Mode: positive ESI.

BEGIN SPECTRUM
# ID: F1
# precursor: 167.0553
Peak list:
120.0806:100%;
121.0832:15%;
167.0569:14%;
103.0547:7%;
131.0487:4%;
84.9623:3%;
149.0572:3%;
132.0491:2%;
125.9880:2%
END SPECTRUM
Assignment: Tentative composition C6H7N4O2+. This spectrum alone may not be enough to confirm it. Some main peaks are unassigned, so the spectrum may be mixed. Elutes at 0.9 min.

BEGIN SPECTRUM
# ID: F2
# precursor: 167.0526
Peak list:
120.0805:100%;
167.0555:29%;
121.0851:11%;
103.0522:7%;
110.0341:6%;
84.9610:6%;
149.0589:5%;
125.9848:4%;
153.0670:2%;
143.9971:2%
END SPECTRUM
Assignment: No formula scored well. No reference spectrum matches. Elutes at 0.9 min.

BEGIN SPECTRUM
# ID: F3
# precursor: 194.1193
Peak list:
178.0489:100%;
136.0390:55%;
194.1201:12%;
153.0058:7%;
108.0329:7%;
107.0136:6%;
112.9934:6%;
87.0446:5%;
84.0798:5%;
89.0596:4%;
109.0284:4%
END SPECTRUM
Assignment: Fragments with one fitting formula: 87.0446 C4H7O2+. No formula scored well. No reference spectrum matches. Elutes at 2.3 min.

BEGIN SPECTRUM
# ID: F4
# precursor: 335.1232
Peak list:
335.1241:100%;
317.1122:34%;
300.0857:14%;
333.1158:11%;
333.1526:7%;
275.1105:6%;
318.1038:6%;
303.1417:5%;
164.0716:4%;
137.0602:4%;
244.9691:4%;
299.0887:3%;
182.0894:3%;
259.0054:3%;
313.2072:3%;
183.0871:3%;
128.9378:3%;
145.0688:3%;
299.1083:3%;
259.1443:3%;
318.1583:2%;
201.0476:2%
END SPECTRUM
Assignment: Tentative composition C16H19N2O6+. A better scan would help confirm this. Elutes at 2.4 min.
Peak formulas, by exact mass: 137.0602 C8H9O2+; 300.0857 C16H14NO5+ (H2O + NH3 lost); 317.1122 C16H17N2O5+ (H2O lost); 335.1241 C16H19N2O6+ precursor

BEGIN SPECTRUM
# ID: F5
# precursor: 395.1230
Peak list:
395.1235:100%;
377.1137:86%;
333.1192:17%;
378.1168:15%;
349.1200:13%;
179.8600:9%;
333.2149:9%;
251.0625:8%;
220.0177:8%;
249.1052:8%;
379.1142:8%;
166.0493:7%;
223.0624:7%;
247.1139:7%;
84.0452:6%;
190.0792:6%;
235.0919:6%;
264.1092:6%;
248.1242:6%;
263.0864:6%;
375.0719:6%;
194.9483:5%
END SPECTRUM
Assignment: Fragments with one fitting formula: 84.0452 C4H6NO+. Formula candidates: C19H21F2N2O3S+ 0.49. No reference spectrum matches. Elutes at 2.7 min.

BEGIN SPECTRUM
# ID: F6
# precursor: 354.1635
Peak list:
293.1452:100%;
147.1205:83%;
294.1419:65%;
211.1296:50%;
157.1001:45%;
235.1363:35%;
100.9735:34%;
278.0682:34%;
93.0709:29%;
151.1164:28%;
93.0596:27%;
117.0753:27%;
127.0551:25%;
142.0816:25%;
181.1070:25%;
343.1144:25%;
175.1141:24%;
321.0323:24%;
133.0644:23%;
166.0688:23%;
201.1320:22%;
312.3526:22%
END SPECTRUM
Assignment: Precursor loses C2H4O2 to 294.1419. Fragments with one fitting formula: 157.1001 C12H13+. No formula scored well. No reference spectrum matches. Elutes at 4.3 min.

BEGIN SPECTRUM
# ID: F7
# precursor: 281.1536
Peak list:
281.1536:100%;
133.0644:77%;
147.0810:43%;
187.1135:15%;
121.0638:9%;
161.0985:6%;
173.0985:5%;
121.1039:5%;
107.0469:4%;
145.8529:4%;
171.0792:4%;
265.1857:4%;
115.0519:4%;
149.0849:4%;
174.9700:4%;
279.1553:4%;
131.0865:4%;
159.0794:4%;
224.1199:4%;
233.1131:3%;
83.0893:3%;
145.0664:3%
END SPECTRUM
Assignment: Tentative composition C19H21O2+. This spectrum alone may not be enough to confirm it. Elutes at 4.8 min.
Peak formulas, by exact mass: 121.0638 C8H9O+; 133.0644 C9H9O+; 147.0810 C10H11O+; 159.0794 C11H11O+; 171.0792 C12H11O+; 281.1536 C19H21O2+ precursor

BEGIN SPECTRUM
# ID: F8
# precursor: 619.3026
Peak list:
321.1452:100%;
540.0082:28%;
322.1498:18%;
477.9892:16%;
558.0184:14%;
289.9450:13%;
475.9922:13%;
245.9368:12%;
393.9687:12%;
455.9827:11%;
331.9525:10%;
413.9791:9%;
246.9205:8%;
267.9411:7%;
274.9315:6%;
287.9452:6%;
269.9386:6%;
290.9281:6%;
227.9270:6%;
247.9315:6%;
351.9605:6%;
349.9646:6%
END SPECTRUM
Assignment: The ion is C38H44NaO6+. This ion alone may not settle the call. Some main peaks are unassigned, so the spectrum may be mixed. Elutes at 4.8 min.

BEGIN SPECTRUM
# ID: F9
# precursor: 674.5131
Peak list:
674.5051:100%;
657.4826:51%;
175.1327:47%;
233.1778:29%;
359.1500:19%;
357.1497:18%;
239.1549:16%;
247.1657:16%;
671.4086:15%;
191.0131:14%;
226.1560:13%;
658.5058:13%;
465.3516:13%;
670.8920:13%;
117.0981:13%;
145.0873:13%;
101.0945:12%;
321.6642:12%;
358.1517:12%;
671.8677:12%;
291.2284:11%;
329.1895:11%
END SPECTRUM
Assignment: Precursor loses NH3 to 657.4826. Formula candidates: C39H68N3O6+ 0.08. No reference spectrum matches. Elutes at 5.4 min.

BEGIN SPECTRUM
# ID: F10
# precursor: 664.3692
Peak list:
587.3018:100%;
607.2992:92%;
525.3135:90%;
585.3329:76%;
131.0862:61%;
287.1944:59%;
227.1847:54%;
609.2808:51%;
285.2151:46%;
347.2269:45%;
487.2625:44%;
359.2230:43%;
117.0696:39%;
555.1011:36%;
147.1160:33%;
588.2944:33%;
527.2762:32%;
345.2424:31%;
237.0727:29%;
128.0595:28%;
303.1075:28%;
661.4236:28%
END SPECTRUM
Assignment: Fragments with one fitting formula: 147.1160 C11H15+, 131.0862 C10H11+, 117.0696 C9H9+. No formula scored well. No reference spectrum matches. Elutes at 5.7 min.

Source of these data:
Species: Homo sapiens
Instrument: maXis impact HD
Preparation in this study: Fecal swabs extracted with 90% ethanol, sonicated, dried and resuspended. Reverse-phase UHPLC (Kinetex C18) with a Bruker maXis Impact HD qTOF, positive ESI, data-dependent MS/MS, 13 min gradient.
Extract: 90% ethanol-water
Method: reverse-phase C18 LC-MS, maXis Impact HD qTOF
Material: stool (fecal swab)
Dataset: American Gut Phase 1 - Metabolomics
Keywords: human, stool, fecal, metabolome
